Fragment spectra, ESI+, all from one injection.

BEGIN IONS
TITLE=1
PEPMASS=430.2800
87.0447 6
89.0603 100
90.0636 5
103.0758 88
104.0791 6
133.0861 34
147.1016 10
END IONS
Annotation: By mass alone: 103.0758 C5H11O2+, 89.0603 C4H9O2+, 87.0447 C4H7O2+. Candidate ion formulas, none certain: C22H40NO7+, score 0.76. tR 8.9 min.

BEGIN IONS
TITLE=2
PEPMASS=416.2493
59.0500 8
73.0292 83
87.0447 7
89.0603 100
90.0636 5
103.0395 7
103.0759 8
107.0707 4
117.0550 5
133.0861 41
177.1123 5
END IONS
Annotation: Ion C17H38NO10+, likely [M+NH4]+ of C17H34O10; structure open. Class: Carboxylic acids and derivatives. (p = 0.89). tR 8.9 min.
Chance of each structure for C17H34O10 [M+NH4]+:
- O=COCCOCCOCCOCCOCCOCCOCCOCCO (in silico), p=0.21
- none of these, p=0.79

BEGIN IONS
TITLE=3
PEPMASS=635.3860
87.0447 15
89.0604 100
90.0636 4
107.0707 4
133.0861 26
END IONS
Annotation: Fragment formulas: 107.0707 C4H11O3+, 89.0604 C4H9O2+, 87.0447 C4H7O2+. [M+H]+ of C28H58O15, probably HO-PEG14-OH, OCCOCCOCCOCCOCCOCCOCCOCCOCCOCCOCCOCCOCCOCCO. Class: Organooxygen compounds. (p = 0.83). tR 8.9 min.
Chance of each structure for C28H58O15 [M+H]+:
- HO-PEG14-OH, OCCOCCOCCOCCOCCOCCOCCOCCOCCOCCOCCOCCOCCOCCO, p=0.83
- none of these, p=0.17

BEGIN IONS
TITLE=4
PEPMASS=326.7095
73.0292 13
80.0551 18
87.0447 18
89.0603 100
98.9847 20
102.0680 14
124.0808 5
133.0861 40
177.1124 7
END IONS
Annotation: By mass alone: 89.0603 C4H9O2+, 87.0447 C4H7O2+, 73.0292 C3H5O2+. tR 8.9 min.

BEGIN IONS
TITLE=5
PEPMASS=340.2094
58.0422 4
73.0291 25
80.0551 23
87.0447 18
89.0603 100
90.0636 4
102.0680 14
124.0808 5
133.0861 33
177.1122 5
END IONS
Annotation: By mass alone: 89.0603 C4H9O2+, 87.0447 C4H7O2+, 73.0291 C3H5O2+. tR 8.9 min.

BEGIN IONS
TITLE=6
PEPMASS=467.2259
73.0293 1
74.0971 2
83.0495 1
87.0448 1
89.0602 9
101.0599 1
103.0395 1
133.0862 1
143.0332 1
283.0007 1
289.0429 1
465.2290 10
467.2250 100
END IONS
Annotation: Ion formula C19H40KO10+; adduct and structure open. This ion alone may not settle the call. (p = 0.90). tR 8.9 min.

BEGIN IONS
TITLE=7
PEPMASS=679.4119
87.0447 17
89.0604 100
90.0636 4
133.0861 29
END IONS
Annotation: Fragment formulas: 89.0604 C4H9O2+, 87.0447 C4H7O2+. [M+H]+ of C30H62O16, probably HO-PEG15-OH, OCCOCCOCCOCCOCCOCCOCCOCCOCCOCCOCCOCCOCCOCCOCCO. Class: Organooxygen compounds. (p = 0.86). tR 8.9 min.
Chance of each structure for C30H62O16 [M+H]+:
- HO-PEG15-OH, OCCOCCOCCOCCOCCOCCOCCOCCOCCOCCOCCOCCOCCOCCOCCO, p=0.86
- none of these, p=0.14

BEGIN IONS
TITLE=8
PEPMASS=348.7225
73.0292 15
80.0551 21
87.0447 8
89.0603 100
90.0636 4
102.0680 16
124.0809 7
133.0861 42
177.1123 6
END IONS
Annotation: By mass alone: 89.0603 C4H9O2+, 87.0447 C4H7O2+, 73.0292 C3H5O2+. tR 8.9 min.

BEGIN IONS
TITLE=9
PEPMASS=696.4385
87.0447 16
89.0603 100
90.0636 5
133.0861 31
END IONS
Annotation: [M+NH4]+ of C30H62O16; best candidate, uncertain: HO-PEG15-OH, OCCOCCOCCOCCOCCOCCOCCOCCOCCOCCOCCOCCOCCOCCOCCO. (p = 0.67). tR 9.0 min.
Chance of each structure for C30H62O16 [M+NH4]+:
- HO-PEG15-OH, OCCOCCOCCOCCOCCOCCOCCOCCOCCOCCOCCOCCOCCOCCOCCO, p=0.67
- none of these, p=0.33

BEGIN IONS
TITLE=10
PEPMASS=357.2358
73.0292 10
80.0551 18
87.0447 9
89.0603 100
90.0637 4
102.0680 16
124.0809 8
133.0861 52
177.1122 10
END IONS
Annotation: By mass alone: 89.0603 C4H9O2+, 87.0447 C4H7O2+, 73.0292 C3H5O2+. tR 9.0 min.

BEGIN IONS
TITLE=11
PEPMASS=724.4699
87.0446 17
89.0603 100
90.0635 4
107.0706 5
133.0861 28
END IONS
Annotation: Best ion formula, uncertain: C32H70NO16+. (p = 0.59). tR 9.0 min.
Chance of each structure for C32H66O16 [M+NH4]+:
- OCCOCCOCCOCCOCCOCCOCCOCCCCOCCOCCOCCOCCOCCOCCOCCO (in silico), p=0.11
- CCOCCOCCOCCOCCOCCOCCOCCOCCOCCOCCOCCOCCOCCOCCOCCO, p=0.04
- none of these, p=0.85

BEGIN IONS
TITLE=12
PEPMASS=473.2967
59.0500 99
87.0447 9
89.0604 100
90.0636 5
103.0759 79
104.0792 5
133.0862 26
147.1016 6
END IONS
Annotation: Main product ions: 89.0604 C4H9O2+, 59.0500 C3H7O+. [M+H]+ of C21H44O11; best candidate, uncertain: COCCOCCOCCOCCOCCOCCOCCOCCOCCOCCO. Class: Organooxygen compounds. (p = 0.53). tR 9.0 min.
Chance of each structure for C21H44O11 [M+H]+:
- COCCOCCOCCOCCOCCOCCOCCOCCOCCOCCO, p=0.53
- none of these, p=0.47

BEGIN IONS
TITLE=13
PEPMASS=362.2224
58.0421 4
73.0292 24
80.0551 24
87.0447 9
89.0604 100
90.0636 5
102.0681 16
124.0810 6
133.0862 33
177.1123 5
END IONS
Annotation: By mass alone: 89.0604 C4H9O2+, 87.0447 C4H7O2+, 73.0292 C3H5O2+. tR 9.0 min.

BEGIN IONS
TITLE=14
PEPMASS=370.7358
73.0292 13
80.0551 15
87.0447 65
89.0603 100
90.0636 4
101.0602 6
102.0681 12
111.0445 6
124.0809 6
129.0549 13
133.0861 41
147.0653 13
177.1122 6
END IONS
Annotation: By mass alone: 111.0445 C6H7O2+, 101.0602 C5H9O2+, 89.0603 C4H9O2+, 87.0447 C4H7O2+, 73.0292 C3H5O2+. tR 9.0 min.

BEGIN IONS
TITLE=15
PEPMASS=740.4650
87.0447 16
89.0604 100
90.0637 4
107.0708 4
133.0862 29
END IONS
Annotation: [M+NH4]+ of C32H66O17, probably HO-PEG16-OH, OCCOCCOCCOCCOCCOCCOCCOCCOCCOCCOCCOCCOCCOCCOCCOCCO. Class: Organooxygen compounds. (p = 0.84). tR 9.0 min.
Chance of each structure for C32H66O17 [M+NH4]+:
- HO-PEG16-OH, OCCOCCOCCOCCOCCOCCOCCOCCOCCOCCOCCOCCOCCOCCOCCOCCO, p=0.84
- none of these, p=0.16

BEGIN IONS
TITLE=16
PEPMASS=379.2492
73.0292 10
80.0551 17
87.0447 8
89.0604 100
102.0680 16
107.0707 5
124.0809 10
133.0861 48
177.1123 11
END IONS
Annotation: Best ion formula, uncertain: C22H35O5+. (p = 0.74). tR 9.0 min.

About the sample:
Organism or sample type: Theonella swinhoei
Instrument: Q Exactive
Strain: yellow chemotype
Study: Theonella swinhoei (yellow chemotype) and Entotheonella enriched cell fractions
